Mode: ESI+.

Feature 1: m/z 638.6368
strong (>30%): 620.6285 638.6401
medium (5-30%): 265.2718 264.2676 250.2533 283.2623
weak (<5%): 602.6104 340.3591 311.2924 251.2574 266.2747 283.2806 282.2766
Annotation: Ion formula probably C41H82NO3+. What was isolated is the M+2 isotope of that ion. It comes off at 8.7 min.

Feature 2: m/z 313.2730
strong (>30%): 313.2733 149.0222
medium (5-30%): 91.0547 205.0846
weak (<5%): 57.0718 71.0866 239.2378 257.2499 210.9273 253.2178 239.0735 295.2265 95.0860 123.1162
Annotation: Ion formula C19H37O3+; adduct and structure open. Possibly formed in the source. It comes off at 8.5 min.

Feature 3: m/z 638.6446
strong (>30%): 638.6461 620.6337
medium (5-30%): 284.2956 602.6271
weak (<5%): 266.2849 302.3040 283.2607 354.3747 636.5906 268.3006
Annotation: Probably Cer 41:0;O2, C41H83NO3, as [M+H]+. It comes off at 8.9 min.
Annotated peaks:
  m/z 266.2849 C18H36N+
  m/z 283.2607 C18H35O2+
  m/z 284.2956 C18H38NO+
  m/z 302.3040 C18H40NO2+
  m/z 620.6337 C41H82NO2+ (H2O lost)
  m/z 638.6461 precursor

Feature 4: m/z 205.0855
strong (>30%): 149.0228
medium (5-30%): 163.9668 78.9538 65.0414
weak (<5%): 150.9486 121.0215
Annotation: [M+H-H2O]+ of C12H14O4; a weak lead is Monobutyl phthalate, CCCCOC(=O)c1ccccc1C(=O)O or something close to it. It comes off at 8.7 min.
Candidates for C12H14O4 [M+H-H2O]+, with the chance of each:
  0.40 Monobutyl phthalate, CCCCOC(=O)c1ccccc1C(=O)O
  0.60 not listed
Annotated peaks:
  m/z 149.0228 C8H5O3+ (C4H8 lost)

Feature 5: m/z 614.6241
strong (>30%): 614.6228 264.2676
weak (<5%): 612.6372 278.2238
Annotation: Ion formula probably C42H80NO+. This ion alone may not settle the call. It comes off at 9.0 min.
Annotated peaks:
  m/z 264.2676 C18H34N+
  m/z 614.6228 precursor

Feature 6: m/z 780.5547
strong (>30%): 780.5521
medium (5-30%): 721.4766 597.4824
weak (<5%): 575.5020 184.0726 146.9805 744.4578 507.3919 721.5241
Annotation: Tentatively the lipid PC 36:5 (C44H78NO8P, [M+H]+). This scan alone may not settle the call. It comes off at 8.6 min.
Annotated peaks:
  m/z 184.0726 C5H15NO4P+
  m/z 507.3919 C31H56O3P+
  m/z 575.5020 C37H67O4+
  m/z 721.4766 C41H70O8P+ (C3H9N lost)
  m/z 780.5521 precursor

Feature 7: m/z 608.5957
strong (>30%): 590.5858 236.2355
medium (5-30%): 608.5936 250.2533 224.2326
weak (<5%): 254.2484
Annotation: Tentatively the lipid Cer 39:1;O2 (C39H77NO3, [M+H]+). It comes off at 8.3 min.
Annotated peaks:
  m/z 236.2355 C16H30N+
  m/z 250.2533 C17H32N+
  m/z 590.5858 C39H76NO2+ (H2O lost)
  m/z 608.5936 precursor

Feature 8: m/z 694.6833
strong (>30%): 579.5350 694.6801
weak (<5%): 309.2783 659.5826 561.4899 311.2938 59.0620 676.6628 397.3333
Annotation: Ranked ion formulas (unconfirmed): C43H88N3O3+ 0.22. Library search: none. It comes off at 8.7 min.

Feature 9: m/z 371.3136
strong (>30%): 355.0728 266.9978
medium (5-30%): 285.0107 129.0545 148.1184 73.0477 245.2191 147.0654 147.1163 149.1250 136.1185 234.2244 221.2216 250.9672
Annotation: Reads as siloxane background ion. It comes off at 8.7 min.

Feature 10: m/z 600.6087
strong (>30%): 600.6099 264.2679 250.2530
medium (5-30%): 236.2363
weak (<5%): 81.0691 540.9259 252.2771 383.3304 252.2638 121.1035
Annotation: Probably Cer 41:1;O2, C41H81NO3, as [M+H-2H2O]+. This scan alone may not settle the call. It comes off at 8.8 min.
Annotated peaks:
  m/z 81.0691 C6H9+
  m/z 236.2363 C16H30N+
  m/z 250.2530 C17H32N+
  m/z 264.2679 C18H34N+
  m/z 600.6099 precursor

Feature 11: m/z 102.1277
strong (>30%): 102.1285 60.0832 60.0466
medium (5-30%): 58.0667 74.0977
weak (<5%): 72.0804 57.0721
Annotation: Ion formula probably C6H16N+. It comes off at 8.6 min.

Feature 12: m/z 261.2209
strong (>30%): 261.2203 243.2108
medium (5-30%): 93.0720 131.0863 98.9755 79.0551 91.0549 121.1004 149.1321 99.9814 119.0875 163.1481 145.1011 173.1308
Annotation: Tentatively the lipid FA 18:3 (C18H30O2, [M+H-H2O]+). It comes off at 9.3 min.
Annotated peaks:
  m/z 79.0551 C6H7+ (C12H22O lost)
  m/z 91.0549 C7H7+ (C11H22O lost)
  m/z 121.1004 C9H13+ (C9H16O lost)
  m/z 145.1011 C11H13+ (C7H16O lost)
  m/z 149.1321 C11H17+ (C7H12O lost)
  m/z 163.1481 C12H19+ (C6H10O lost)
  m/z 243.2108 C18H27+ (H2O lost)
  m/z 261.2203 precursor

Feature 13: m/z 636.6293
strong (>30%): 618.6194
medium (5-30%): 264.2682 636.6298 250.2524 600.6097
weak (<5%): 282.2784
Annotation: Tentatively the lipid Cer 41:1;O2 (C41H81NO3, [M+H]+). It comes off at 8.7 min.
Annotated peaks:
  m/z 250.2524 C17H32N+
  m/z 264.2682 C18H34N+
  m/z 600.6097 C41H78NO+ (2 H2O lost)
  m/z 618.6194 C41H80NO2+ (H2O lost)
  m/z 636.6298 precursor

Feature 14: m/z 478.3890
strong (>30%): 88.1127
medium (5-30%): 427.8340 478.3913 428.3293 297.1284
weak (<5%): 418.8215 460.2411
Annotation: Ion formula probably C29H52NO4+. This scan alone may not settle the call. It comes off at 8.6 min.
Annotated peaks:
  m/z 88.1127 C5H14N+
  m/z 478.3913 precursor

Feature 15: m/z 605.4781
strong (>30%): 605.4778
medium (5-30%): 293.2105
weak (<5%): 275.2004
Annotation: Ion formula probably C37H65O6+. It comes off at 9.0 min.
Annotated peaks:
  m/z 275.2004 C18H27O2+
  m/z 293.2105 C18H29O3+
  m/z 605.4778 precursor

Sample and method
Method: QTOF positive mode
Run type: pooled QC
Dataset: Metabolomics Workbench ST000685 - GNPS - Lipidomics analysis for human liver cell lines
Keywords: Metabolomics Workbench, ST000685, MS analysis
